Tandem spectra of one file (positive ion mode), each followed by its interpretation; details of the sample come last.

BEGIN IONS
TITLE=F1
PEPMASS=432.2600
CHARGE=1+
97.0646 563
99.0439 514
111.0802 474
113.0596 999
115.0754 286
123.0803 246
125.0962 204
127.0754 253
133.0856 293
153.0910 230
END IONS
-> Small ions: 153.0910 C9H13O2+, 133.0856 C6H13O3+, 127.0754 C7H11O2+, 125.0962 C8H13O+, 123.0803 C8H11O+, 115.0754 C6H11O2+, 113.0596 C6H9O2+, 111.0802 C7H11O+, 99.0439 C5H7O2+, 97.0646 C6H9O+. Often a marker: 133.0856 (polyethylene glycol unit); isomers are possible. No confident formula. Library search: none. RT = 73 s

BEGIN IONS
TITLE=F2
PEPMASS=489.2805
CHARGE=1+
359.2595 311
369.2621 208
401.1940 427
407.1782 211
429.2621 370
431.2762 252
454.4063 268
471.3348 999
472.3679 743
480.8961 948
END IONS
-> Tentative composition C26H42NaO7+. Some main peaks are unassigned, so the spectrum may be mixed. RT = 157 s

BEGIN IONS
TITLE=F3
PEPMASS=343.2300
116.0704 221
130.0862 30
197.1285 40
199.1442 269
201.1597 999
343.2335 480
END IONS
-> Tentative composition C16H31N4O4+. RT = 179 s.
Peak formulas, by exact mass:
- 343.2335 precursor
- 201.1597 C10H21N2O2+ (C6H10N2O2 lost)
- 199.1442 C10H19N2O2+ (C6H12N2O2 lost)
- 116.0704 C5H10NO2+

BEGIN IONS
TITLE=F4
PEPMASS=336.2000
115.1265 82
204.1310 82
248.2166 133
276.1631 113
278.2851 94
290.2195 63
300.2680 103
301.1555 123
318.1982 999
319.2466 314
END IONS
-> Tentative composition C15H30NO7+. Another ion of the same compound would help confirm this. Some main peaks are unassigned, so the spectrum may be mixed. RT = 231 s

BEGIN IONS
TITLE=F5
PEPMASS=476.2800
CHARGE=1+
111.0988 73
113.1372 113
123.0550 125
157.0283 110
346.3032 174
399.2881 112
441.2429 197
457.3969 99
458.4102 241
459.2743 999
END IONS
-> Mass differences fit H2O + NH3 to 441.2429. Small ions: 123.0550 C6H7N2O+. No confident formula. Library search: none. RT = 255 s

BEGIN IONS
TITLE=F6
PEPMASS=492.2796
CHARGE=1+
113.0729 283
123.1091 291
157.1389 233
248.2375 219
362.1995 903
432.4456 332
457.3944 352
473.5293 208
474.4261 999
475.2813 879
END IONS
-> Composition C23H42NO10+; not identified further. This scan alone may not settle the call. Some main peaks are unassigned, so the spectrum may be mixed. RT = 303 s

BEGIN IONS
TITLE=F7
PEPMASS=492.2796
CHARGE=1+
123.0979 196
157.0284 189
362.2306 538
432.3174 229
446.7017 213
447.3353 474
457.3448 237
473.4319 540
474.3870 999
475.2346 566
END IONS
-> Tentative composition C23H42NO10+. This scan alone may not settle the call. Some main peaks are unassigned, so the spectrum may be mixed. RT = 383 s

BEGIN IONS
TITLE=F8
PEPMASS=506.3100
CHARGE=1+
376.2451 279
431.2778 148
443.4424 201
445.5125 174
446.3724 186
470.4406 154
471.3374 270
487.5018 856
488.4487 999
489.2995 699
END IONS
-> No confident formula. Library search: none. RT = 408 s

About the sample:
Organism: Homo sapiens
Instrument: LTQ Orbitrap Velos
Study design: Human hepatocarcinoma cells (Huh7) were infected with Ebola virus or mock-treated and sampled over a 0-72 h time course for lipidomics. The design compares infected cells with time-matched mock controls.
Sample metadata: extract: chloroform/methanol lipid phase (MPLEx); method: lipidomics LC-MS/MS positive mode, LTQ Orbitrap Velos; time: 8 h; treatment: mock infection (no virus); material: hepatocarcinoma cell line cells
Dataset: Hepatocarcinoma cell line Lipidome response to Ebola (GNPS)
